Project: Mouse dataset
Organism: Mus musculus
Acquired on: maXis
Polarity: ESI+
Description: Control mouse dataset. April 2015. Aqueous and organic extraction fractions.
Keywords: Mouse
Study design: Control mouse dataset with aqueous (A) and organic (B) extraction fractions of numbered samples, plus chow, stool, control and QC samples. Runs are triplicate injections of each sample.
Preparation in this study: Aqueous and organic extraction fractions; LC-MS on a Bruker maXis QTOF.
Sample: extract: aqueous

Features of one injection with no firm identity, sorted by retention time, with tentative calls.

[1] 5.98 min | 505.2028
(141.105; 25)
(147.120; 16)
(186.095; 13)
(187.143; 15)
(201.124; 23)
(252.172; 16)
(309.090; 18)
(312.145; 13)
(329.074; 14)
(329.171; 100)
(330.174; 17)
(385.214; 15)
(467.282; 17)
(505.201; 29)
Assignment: Tentative composition C24H34NaO10+. Some main peaks are unassigned, so the spectrum may be mixed.

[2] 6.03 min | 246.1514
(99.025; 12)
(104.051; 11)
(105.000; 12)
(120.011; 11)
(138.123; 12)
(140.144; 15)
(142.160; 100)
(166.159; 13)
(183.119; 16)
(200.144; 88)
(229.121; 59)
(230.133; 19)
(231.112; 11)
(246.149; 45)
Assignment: Tentative composition C12H24NO2S+. This scan alone may not settle the call.

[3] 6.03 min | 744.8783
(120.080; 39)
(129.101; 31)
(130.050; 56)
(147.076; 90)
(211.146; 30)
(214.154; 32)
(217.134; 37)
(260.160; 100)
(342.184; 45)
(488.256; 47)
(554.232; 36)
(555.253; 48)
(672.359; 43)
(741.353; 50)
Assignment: By mass alone: 130.050 C5H8NO3+.

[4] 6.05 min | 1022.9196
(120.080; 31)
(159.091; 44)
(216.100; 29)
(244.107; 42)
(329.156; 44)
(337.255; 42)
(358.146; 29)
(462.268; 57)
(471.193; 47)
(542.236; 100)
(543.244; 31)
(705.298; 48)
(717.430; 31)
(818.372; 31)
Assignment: By mass alone: 159.091 C10H11N2+.

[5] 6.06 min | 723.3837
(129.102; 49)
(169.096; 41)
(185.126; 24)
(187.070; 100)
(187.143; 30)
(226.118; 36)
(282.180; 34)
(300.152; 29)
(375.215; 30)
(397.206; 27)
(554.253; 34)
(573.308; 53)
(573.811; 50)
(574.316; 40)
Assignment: No confident match or formula.

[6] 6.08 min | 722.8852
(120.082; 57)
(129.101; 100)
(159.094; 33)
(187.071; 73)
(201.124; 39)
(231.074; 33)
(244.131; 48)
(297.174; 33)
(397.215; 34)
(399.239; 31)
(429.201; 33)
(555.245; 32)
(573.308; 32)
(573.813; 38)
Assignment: Unknown.

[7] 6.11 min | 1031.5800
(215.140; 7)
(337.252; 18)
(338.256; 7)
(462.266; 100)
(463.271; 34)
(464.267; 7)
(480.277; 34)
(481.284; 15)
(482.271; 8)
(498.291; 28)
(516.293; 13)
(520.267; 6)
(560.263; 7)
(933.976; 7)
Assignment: Ion formula C52H91N2O14S2+; adduct and structure open. This scan alone may not settle the call.
Structure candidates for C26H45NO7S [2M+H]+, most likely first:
- Taurocholic acid, CC(CCC(=O)NCCS(=O)(=O)O)C1CCC2C3C(O)CC4CC(O)CCC4(C)C3CC(O)C12C 30%
- CC(CCC(=O)NCCS(=O)(=O)O)C1C(O)CC2C3C(O)CC4CC(O)CCC4(C)C3CCC21C 5%
- other 65%
Assigned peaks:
- 464.267 C22H42NO7S+

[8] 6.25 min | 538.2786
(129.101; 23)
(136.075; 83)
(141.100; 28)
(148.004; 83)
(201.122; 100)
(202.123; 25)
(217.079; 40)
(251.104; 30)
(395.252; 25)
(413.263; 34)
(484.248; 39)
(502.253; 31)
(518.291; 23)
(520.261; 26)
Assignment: Ion formula C26H45NNaO7S+; adduct and structure open. This scan alone may not settle the call.

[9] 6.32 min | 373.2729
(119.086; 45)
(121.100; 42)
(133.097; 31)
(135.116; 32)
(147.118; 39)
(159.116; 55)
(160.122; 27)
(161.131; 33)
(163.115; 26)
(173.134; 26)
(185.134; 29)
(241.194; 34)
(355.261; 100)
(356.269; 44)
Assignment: Ion formula C24H37O3+; adduct and structure open.

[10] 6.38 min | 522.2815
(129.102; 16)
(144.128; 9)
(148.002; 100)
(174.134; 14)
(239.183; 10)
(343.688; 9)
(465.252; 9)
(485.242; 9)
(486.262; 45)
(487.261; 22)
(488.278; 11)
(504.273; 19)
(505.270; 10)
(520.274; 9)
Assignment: Tentative composition C26H45NNaO6S+. Likely class: Steroids and steroid derivatives.
Assigned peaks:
- 504.273 C26H43NNaO5S+
- 239.183 C15H27S+

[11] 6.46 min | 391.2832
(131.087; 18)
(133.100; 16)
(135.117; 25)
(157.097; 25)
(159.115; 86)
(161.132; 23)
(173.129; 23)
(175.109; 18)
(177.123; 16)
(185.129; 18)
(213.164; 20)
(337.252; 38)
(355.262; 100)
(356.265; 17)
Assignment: [M+H]+ of C24H38O4; probably CC(CCC(=O)O)C1CCC2C3CC(=O)C4CC(O)CCC4(C)C3CCC12C or a near isomer. Some main peaks are unassigned, so the spectrum may be mixed.

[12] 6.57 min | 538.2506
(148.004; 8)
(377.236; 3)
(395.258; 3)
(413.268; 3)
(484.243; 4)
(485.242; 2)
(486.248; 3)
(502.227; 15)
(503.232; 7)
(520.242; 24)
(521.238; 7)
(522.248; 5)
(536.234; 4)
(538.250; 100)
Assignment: Mass differences fit 2 H2O to 502.227.

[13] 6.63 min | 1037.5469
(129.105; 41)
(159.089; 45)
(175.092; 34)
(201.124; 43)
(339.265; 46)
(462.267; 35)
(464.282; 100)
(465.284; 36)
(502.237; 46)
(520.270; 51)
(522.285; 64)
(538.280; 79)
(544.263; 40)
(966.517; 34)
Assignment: Tentative composition C52H90KN2O12S2+. Another ion of the same compound would help confirm this.
Assigned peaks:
- 966.517 C49H85KNO11S2+

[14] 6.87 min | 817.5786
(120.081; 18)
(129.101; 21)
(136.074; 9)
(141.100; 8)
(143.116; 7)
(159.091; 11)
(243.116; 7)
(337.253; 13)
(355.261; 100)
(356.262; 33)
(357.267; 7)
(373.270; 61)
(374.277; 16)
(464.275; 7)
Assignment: By mass alone: 159.091 C10H11N2+.

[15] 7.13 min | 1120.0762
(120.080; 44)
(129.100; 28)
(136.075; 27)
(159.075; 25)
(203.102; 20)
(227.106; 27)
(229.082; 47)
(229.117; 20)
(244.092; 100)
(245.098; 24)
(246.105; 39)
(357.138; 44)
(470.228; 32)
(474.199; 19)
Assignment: By mass alone: 159.075 C6H11N2O3+.

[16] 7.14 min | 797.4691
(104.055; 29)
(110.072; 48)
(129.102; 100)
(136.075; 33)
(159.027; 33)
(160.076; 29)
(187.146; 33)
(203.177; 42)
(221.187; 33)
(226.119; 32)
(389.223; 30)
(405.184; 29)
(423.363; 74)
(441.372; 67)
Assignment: No confident match or formula.

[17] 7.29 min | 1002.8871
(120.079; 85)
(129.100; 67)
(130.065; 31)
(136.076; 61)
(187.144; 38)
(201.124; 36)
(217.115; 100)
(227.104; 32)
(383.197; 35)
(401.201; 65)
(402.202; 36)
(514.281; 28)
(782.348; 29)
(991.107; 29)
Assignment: By mass alone: 136.076 C8H10NO+, 130.065 C9H8N+.

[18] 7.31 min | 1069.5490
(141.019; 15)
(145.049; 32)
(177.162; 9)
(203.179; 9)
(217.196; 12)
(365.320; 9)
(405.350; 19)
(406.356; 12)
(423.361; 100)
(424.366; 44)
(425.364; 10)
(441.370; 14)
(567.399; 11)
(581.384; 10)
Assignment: [M+H]+ of C54H84O21; a weak lead is Soyasaponin bg, CC1=C(O)C(=O)CC(OC2CC(C)(C)CC3C4=CCC5C6(C)CCC(OC7OC(C(=O)O)C(O)C(O)C7OC7OC(CO)C(O)C(O)C7OC7OC(C)C(O)C(O)C7O)C(C)(CO)C6CCC5(C)C4(C)CCC23C)O1 or something close to it.
Structure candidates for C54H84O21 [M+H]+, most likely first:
- Soyasaponin bg, CC1=C(O)C(=O)CC(OC2CC(C)(C)CC3C4=CCC5C6(C)CCC(OC7OC(C(=O)O)C(O)C(O)C7OC7OC(CO)C(O)C(O)C7OC7OC(C)C(O)C(O)C7O)C(C)(CO)C6CCC5(C)C4(C)CCC23C)O1 69%
- other 31%
Assigned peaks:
- 441.370 C30H49O2+
- 423.361 C30H47O+
- 406.356 C30H46+•
- 405.350 C30H45+
- 365.320 C27H41+
- 203.179 C15H23+
- 177.162 C13H21+
- 145.049 C6H9O4+

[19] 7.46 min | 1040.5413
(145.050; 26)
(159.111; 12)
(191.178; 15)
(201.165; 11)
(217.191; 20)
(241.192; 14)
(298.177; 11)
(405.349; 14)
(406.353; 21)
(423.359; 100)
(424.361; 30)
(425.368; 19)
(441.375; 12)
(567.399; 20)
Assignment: Tentative composition C53H83O20+. The selected precursor is its M+1 isotope peak.

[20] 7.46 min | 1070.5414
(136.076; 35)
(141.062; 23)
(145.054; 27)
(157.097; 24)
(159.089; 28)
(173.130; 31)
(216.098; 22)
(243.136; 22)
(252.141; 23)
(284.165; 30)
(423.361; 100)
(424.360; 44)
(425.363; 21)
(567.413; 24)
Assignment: By mass alone: 136.076 C8H10NO+.

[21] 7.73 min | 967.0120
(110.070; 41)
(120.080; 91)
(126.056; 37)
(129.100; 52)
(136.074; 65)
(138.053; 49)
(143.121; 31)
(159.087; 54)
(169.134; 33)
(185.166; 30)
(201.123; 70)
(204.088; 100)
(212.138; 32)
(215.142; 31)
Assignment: By mass alone: 110.070 C5H8N3+.

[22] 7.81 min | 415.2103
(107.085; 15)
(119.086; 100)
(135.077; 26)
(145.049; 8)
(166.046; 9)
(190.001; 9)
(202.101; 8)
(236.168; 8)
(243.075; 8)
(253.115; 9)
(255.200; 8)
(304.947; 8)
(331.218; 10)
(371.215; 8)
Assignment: Ion formula C24H31O6+; adduct and structure open. This scan alone may not settle the call.

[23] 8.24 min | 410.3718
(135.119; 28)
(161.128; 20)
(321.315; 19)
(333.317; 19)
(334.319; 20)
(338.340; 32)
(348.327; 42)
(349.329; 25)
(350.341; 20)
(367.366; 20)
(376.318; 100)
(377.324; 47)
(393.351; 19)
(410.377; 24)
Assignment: Mass differences fit HNCO to 367.366.

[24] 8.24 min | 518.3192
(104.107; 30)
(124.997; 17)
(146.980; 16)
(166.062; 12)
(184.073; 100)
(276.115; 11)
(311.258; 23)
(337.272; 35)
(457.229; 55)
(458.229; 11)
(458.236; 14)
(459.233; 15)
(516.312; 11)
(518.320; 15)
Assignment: Ion formula C26H49NO7P+; adduct and structure open. This scan alone may not settle the call.
Assigned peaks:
- 518.320 C26H49NO7P+ (precursor)
- 337.272 C21H37O3+
- 311.258 C19H35O3+
- 184.073 C5H15NO4P+
- 166.062 C5H13NO3P+
- 104.107 C5H14NO+

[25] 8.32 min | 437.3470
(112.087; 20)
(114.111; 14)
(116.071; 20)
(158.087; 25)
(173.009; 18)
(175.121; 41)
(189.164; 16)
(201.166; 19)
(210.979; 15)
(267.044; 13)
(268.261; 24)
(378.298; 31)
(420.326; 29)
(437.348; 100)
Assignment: Ion formula C24H45N4O3+; adduct and structure open. This scan alone may not settle the call.

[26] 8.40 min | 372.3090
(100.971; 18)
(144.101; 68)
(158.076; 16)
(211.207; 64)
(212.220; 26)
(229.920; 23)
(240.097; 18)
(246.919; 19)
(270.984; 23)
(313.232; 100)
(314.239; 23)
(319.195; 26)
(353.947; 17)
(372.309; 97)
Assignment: Ion formula C21H42NO4+; adduct and structure open. Some main peaks are unassigned, so the spectrum may be mixed.

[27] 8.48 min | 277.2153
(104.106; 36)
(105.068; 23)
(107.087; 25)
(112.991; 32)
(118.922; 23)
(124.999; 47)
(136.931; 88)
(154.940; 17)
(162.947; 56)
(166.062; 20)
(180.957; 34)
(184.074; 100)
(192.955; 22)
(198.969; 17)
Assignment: No annotation.

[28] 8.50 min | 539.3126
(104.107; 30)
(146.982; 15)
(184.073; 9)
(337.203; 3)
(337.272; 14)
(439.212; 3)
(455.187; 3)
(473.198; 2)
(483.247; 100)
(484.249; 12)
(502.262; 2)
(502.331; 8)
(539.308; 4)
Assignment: Mass differences fit C4H8 to 483.247. By mass alone: 104.107 C5H14NO+.

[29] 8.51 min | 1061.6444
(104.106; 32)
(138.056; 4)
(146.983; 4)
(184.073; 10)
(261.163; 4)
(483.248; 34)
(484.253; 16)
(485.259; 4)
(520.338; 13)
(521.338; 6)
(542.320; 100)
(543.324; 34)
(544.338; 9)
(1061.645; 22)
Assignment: Tentative composition C52H100N2NaO14P2+. Some main peaks are unassigned, so the spectrum may be mixed.
